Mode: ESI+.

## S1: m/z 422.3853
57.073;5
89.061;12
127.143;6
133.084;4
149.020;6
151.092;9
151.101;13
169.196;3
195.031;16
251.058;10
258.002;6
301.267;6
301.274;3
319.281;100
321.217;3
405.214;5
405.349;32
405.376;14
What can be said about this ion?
Best ion formula, uncertain: C23H52NO5+. This scan alone may not settle the call. Some main peaks are unassigned, so the spectrum may be mixed. Observed at 3.0 min.

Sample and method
Organism or sample type: Homo sapiens
This injection: treatment: electroconvulsive therapy; time: baseline before first ECT; method: QTOF positive mode; clinical group: treatment-resistant depression; material: blood plasma
Study: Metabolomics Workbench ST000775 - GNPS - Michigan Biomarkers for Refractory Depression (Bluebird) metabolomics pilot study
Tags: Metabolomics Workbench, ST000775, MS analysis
